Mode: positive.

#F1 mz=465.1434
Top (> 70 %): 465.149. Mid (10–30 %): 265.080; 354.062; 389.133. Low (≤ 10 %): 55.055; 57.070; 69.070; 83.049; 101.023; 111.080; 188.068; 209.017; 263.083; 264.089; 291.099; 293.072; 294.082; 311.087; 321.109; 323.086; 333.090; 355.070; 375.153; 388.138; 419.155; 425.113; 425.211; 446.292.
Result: Small ions: 111.080 C7H11O+, 101.023 C4H5O3+, 83.049 C5H7O+, 69.070 C5H9+, 57.070 C4H9+, 55.055 C4H7+. It comes off at 7.5 min.

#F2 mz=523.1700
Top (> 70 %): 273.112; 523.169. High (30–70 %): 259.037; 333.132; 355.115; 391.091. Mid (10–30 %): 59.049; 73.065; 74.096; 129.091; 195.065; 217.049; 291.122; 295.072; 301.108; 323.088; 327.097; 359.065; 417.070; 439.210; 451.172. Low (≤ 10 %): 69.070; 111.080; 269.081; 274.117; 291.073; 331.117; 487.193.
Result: Small ions: 129.091 C7H13O2+, 111.080 C7H11O+, 74.096 C4H12N+, 73.065 C4H9O+, 69.070 C5H9+, 59.049 C3H7O+. It comes off at 7.5 min.

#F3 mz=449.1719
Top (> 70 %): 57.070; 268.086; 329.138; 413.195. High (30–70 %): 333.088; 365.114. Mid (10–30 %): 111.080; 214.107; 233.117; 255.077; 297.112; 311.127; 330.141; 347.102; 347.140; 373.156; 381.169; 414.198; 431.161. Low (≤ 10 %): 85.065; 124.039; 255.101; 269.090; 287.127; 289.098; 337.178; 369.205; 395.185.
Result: Mass differences fit H2O to 431.161, HCl to 413.195. Small ions: 124.039 C6H6NO2+, 111.080 C7H11O+, 85.065 C5H9O+, 57.070 C4H9+. It comes off at 7.6 min.

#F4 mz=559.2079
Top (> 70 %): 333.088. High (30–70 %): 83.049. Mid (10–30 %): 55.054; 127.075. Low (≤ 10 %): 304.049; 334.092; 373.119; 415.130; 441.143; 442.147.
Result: Small ions: 127.075 C7H11O2+, 83.049 C5H7O+, 55.054 C4H7+. It comes off at 7.6 min.

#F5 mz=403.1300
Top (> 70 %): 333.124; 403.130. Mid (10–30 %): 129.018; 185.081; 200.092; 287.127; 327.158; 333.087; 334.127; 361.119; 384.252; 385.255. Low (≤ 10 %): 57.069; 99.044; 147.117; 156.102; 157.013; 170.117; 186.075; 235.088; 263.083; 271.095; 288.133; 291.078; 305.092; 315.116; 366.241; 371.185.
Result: Mass differences fit C2H2O to 361.119. Small ions: 170.117 C9H16NO2+, 156.102 C8H14NO2+, 99.044 C5H7O2+, 57.069 C4H9+. It comes off at 7.6 min.

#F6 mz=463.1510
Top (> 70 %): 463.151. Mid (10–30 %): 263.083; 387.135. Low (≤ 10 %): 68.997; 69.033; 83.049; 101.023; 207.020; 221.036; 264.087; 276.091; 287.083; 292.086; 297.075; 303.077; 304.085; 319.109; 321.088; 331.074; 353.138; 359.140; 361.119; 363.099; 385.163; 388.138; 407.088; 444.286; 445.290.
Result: Mass differences fit C4H8 to 407.088. Small ions: 101.023 C4H5O3+, 83.049 C5H7O+, 69.033 C4H5O+. It comes off at 7.6 min.

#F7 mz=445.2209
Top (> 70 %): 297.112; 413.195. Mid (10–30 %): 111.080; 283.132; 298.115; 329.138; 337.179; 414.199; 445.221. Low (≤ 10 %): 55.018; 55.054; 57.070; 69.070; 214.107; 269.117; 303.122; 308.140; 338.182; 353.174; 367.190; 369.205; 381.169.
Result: Likely formula C25H32O7 ([M+H]+, ion C25H33O7+). Confidence 0.79. It comes off at 7.6 min.
Peaks:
  445.221: C25H33O7+ precursor
  413.195: C24H29O6+ (CH4O lost)
  381.169: C23H25O5+ (C2H8O2 lost)
  369.205: C23H29O4+ (C2H4O3 lost)
  353.174: C22H25O4+ (C3H8O3 lost)
  337.179: C22H25O3+
  329.138: C19H21O5+
  297.112: C18H17O4+
  283.132: C18H19O3+
  269.117: C17H17O3+
  111.080: C7H11O+
  69.070: C5H9+
  57.070: C4H9+
  55.018: C3H3O+

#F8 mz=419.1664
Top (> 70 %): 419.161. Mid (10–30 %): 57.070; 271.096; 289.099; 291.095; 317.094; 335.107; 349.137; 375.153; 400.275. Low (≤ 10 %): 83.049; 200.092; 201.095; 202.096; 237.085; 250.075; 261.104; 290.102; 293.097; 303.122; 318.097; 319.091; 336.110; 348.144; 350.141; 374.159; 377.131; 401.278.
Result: Small ions: 83.049 C5H7O+, 57.070 C4H9+. It comes off at 7.6 min.

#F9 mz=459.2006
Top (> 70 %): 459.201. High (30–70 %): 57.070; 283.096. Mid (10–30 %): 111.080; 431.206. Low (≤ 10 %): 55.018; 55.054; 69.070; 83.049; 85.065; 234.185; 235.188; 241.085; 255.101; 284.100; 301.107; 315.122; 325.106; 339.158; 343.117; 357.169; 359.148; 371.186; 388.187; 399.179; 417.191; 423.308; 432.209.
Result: Likely formula C25H30O8 ([M+H]+, ion C25H31O8+). Confidence 0.80. It comes off at 7.6 min.
Peaks:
  459.201: C25H31O8+ precursor
  431.206: C24H31O7+ (CO lost)
  417.191: C23H29O7+ (C2H2O lost)
  399.179: C23H27O6+ (C2H4O2 lost)
  388.187: C22H28O6+•
  371.186: C22H27O5+ (C3H4O3 lost)
  359.148: C20H23O6+
  357.169: C21H25O5+
  343.117: C19H19O6+
  339.158: C21H23O4+
  325.106: C19H17O5+
  315.122: C18H19O5+
  301.107: C17H17O5+
  283.096: C17H15O4+
  255.101: C16H15O3+
  241.085: C15H13O3+
  111.080: C7H11O+
  85.065: C5H9O+
  83.049: C5H7O+
  69.070: C5H9+
  57.070: C4H9+
  55.054: C4H7+
  55.018: C3H3O+

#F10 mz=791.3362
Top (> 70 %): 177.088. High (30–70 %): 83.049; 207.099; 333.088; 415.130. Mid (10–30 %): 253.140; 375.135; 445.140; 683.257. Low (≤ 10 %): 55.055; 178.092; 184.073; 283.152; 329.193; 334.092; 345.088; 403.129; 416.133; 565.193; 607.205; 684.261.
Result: Small ions: 83.049 C5H7O+, 55.055 C4H7+. It comes off at 7.6 min.

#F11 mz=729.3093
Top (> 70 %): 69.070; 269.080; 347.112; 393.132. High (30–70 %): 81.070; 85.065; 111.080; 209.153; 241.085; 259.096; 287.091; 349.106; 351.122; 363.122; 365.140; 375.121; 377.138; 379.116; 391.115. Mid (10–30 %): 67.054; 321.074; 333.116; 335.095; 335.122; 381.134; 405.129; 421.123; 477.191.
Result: Tentative composition C38H49O14+. Confidence 0.59. It comes off at 7.7 min.
Peaks:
  477.191: C28H29O7+
  393.132: C23H21O6+
  381.134: C22H21O6+
  379.116: C22H19O6+
  377.138: C23H21O5+
  375.121: C23H19O5+
  363.122: C22H19O5+
  351.122: C21H19O5+
  349.106: C21H17O5+
  347.112: C18H19O7+
  321.074: C19H13O5+
  287.091: C16H15O5+
  269.080: C16H13O4+
  259.096: C15H15O4+
  241.085: C15H13O3+
  209.153: C13H21O2+
  111.080: C7H11O+
  85.065: C5H9O+
  81.070: C6H9+
  69.070: C5H9+
  67.054: C5H7+

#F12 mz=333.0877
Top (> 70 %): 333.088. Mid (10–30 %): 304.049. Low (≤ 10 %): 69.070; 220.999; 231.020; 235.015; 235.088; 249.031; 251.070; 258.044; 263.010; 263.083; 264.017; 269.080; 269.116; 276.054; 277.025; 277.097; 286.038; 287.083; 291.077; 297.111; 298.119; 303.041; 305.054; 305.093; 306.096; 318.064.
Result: Likely metal adduct ion. Confidence 0.68. It comes off at 7.7 min.

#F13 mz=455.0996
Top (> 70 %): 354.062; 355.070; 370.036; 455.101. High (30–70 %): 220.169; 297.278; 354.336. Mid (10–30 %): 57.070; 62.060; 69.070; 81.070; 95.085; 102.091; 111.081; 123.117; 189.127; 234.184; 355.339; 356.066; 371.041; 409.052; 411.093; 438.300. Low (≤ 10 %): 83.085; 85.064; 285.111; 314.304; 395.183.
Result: Small ions: 123.117 C9H15+, 111.081 C7H11O+, 102.091 C5H12NO+, 95.085 C7H11+, 85.064 C5H9O+, 83.085 C6H11+, 81.070 C6H9+, 69.070 C5H9+, 62.060 C2H8NO+, 57.070 C4H9+. It comes off at 7.7 min.

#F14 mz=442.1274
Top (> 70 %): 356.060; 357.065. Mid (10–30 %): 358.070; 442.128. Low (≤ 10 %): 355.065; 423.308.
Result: Tentative formulas, best first: C18H24N3O8S+ (74% of fragment height). The first would be C18H23N3O8S as [M+H]+. It comes off at 7.7 min.

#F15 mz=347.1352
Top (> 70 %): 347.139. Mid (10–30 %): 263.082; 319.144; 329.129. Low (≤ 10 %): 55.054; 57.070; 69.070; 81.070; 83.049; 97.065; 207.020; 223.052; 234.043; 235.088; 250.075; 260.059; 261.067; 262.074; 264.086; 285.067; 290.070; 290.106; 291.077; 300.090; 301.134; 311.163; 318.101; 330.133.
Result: Small ions: 97.065 C6H9O+, 83.049 C5H7O+, 81.070 C6H9+, 69.070 C5H9+, 57.070 C4H9+, 55.054 C4H7+. It comes off at 7.7 min.

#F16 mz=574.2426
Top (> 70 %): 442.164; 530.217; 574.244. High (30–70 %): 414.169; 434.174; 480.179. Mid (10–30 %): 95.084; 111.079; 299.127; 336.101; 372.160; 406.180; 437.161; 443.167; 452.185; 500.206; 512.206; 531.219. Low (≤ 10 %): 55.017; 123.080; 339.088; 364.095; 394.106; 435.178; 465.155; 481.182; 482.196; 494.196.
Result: Small ions: 123.080 C8H11O+, 55.017 C3H3O+. It comes off at 7.7 min.

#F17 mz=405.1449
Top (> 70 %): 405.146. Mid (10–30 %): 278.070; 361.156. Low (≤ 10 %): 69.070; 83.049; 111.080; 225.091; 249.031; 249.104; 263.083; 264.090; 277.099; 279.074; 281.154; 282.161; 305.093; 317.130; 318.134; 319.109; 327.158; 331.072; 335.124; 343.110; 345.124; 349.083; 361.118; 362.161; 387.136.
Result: Tentative formulas, best first: C21H26O6P+ (89% of fragment height). The first would be C21H25O6P as [M+H]+. Assuming C21H26O6P+: peaks explained: 387.136 C21H24O5P+, 361.156 C20H26O4P+, 361.118 C19H22O5P+, 349.083 C17H18O6P+, 345.124 C19H22O4P+, 343.110 C19H20O4P+, 331.072 C17H16O5P+, 319.109 C17H20O4P+, 317.130 C18H22O3P+, 305.093 C16H18O4P+, 263.083 C14H16O3P+, 249.031 C12H10O4P+, 225.091 C15H13O2+, 111.080 C7H11O+, 83.049 C5H7O+. Mass differences fit CO2 to 361.156, C4H8 to 349.083. It comes off at 7.7 min.

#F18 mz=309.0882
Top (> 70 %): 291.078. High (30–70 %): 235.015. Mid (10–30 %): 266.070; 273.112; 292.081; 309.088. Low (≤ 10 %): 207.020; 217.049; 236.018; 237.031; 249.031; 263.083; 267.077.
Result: Likely formula C16H17ClO4 ([M+H]+, ion C16H18ClO4+). Confidence 0.86. It comes off at 7.8 min.
Peaks:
  309.088: C16H18ClO4+ precursor
  291.078: C16H16ClO3+ (H2O lost)
  273.112: C16H17O4+ (HCl lost)
  267.077: C14H16ClO3+ (C2H2O lost)
  266.070: C14H15ClO3+•
  263.083: C15H16ClO2+ (CH2O2 lost)
  249.031: C13H10ClO3+ (C3H8O lost)
  237.031: C12H10ClO3+ (C4H8O lost)
  235.015: C12H8ClO3+ (C4H10O lost)
  207.020: C11H8ClO2+

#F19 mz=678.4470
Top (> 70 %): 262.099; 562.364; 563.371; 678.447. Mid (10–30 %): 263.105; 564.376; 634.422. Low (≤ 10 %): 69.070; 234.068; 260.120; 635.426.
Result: Tentative formulas, best first: C40H60N3O6+ (94% of fragment height). It comes off at 7.8 min.

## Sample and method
Species: Alternaria
Instrument: Q Exactive
Preparation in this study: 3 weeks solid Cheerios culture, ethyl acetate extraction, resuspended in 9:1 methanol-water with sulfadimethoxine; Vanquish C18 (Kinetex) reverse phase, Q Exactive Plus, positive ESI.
Extract: ethyl acetate
Material: fungal culture extract
Time: 3 weeks
Method: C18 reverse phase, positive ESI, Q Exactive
Data set: Chemical and Genetic Fungal Diversity
Accession: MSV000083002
